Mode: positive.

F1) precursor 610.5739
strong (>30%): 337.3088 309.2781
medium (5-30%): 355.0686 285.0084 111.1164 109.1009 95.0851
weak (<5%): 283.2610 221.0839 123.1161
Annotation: Tentative composition C38H76NO4+. Observed at 67.6 min.
Peak assignments: 95.0851 C7H11+; 109.1009 C8H13+; 111.1164 C8H15+; 123.1161 C9H15+; 309.2781 C20H37O2+; 337.3088 C22H41O2+

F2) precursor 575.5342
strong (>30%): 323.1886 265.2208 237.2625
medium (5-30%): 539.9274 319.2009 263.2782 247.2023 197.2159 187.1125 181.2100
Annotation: Tentative composition C36H72NaO3+. This ion alone may not settle the call. Observed at 67.6 min.

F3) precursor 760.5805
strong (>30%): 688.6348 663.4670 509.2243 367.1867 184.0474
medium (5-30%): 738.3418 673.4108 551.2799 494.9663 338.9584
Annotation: Composition C42H83NO8P+; not identified further. This scan alone may not settle the call. Observed at 67.6 min.

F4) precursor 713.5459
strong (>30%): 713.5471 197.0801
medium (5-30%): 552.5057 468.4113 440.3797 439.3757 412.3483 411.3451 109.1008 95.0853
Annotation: Low-mass fragments fit 109.1008 C8H13+, 95.0853 C7H11+. Observed at 67.6 min.

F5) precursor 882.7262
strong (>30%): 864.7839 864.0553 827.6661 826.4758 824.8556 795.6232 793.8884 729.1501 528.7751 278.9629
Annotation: Composition C59H96NO4+; not identified further. This scan alone may not settle the call. Observed at 67.7 min.

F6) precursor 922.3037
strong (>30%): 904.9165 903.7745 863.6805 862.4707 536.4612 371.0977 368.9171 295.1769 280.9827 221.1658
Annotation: Likely siloxane background ion. This scan alone may not settle the call. Observed at 67.7 min.

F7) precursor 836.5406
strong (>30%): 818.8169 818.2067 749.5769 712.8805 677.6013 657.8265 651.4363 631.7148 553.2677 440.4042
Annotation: Tentative composition C46H79NO10P+. Observed at 67.7 min.

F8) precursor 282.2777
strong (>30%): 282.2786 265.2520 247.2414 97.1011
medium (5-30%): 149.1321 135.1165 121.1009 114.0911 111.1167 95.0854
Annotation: A weak lead: FA 18:1 amide, C18H35NO, [M+H]+. Observed at 67.8 min.
Peak assignments: 95.0854 C7H11+; 97.1011 C7H13+; 111.1167 C8H15+; 114.0911 C6H12NO+; 121.1009 C9H13+; 135.1165 C10H15+; 149.1321 C11H17+; 247.2414 C18H31+; 265.2520 C18H33O+; 282.2786 C18H36NO+ (precursor)

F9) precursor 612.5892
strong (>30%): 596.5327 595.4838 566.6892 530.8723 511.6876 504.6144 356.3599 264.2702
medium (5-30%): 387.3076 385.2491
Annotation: Tentative composition C38H78NO4+. Much of the strong signal is not assigned to this ion. Observed at 67.8 min.

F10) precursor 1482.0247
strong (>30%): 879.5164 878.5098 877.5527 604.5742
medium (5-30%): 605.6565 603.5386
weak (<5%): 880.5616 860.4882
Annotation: Tentative composition C81H150NaO17P2+. The selected precursor is its M+2 isotope peak. Observed at 67.9 min.

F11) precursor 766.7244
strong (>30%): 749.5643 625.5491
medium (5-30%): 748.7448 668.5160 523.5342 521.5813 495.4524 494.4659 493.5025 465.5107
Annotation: Tentative composition C48H96NO5+. Much of the strong signal is not assigned to this ion. Observed at 67.9 min.

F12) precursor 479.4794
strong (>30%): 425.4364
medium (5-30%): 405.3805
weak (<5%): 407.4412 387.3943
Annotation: Tentative composition C32H63O2+. This scan alone may not settle the call. Observed at 68.0 min.
Peak assignments: 425.4364 C28H57O2+

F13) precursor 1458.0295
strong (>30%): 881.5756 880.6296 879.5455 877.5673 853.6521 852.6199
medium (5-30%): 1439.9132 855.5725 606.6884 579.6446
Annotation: Tentative composition C81H151O17P2+. This ion alone may not settle the call. Much of the strong signal is not assigned to this ion. Observed at 68.0 min.

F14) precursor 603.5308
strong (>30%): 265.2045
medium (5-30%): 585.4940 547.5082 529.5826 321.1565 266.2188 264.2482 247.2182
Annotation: Composition C39H71O4+; not identified further. This scan alone may not settle the call. Observed at 68.0 min.

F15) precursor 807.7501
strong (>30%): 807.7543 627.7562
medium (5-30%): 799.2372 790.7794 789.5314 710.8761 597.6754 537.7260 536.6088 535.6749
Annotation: Tentative composition C50H99N2O5+. This ion alone may not settle the call. Observed at 68.1 min.

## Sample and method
Sample origin: Mus musculus
Acquired on: LTQ Orbitrap Velos
Study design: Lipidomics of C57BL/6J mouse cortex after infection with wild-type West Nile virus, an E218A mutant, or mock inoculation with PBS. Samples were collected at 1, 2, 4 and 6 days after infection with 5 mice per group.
Time: 1 days
Treatment: mock (PBS)
Strain: C57BL/6J
Method: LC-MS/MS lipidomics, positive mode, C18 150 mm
Extract: MPLEx chloroform/methanol, lipid phase
Material: brain cortex
Project: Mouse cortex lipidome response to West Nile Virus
